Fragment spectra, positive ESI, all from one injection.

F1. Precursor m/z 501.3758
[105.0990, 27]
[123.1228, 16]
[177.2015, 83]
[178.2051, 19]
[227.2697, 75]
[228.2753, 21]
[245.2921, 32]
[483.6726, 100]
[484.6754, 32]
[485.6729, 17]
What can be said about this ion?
Best ion formula, uncertain: C28H53O7+. A better scan would help confirm this. Much of the strong signal is not assigned to this ion. Eluted at 470 s.

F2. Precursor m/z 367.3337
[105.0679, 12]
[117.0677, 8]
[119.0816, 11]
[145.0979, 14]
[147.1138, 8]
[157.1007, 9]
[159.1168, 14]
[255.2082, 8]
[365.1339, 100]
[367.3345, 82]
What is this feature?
Composition C27H43+; not identified further. Eluted at 478 s.

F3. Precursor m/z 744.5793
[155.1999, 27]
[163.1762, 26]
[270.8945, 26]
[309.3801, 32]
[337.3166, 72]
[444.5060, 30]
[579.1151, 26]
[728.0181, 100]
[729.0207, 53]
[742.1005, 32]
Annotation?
Composition C38H82NO12+; not identified further. A better scan would help confirm this. Eluted at 472 s.

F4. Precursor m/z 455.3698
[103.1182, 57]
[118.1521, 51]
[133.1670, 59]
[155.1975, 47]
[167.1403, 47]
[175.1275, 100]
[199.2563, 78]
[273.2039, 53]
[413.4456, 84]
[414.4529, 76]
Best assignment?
Best ion formula, uncertain: C27H51O5+. Possibly formed in the source. Eluted at 472 s.

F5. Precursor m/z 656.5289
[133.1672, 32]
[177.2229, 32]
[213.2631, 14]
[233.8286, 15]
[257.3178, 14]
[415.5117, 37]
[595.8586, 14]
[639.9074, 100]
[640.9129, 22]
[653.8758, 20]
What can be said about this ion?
Best ion formula, uncertain: C34H74NO10+. A better scan would help confirm this. Eluted at 475 s.

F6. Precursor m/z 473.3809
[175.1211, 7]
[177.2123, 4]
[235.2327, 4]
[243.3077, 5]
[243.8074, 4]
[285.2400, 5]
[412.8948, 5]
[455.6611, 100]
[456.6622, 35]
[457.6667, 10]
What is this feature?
Composition C27H53O6+; not identified further. A better scan would help confirm this. Much of the strong signal is not assigned to this ion. Eluted at 473 s.

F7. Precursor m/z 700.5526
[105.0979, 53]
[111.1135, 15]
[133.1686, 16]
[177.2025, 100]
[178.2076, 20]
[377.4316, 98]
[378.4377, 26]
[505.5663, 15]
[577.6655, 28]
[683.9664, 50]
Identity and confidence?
Best ion formula, uncertain: C36H78NO11+. A better scan would help confirm this. Much of the strong signal is not assigned to this ion. Eluted at 473 s.

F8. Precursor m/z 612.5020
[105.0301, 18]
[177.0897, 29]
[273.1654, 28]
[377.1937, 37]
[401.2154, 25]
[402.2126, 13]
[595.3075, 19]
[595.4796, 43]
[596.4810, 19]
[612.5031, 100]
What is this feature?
Best ion formula, uncertain: C32H70NO9+. A better scan would help confirm this. Eluted at 478 s.

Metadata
Organism: Homo sapiens
Acquired on: maXis
Run details: material: skin swab
Project: Topobiographical molecular analysis of human skin
Accession: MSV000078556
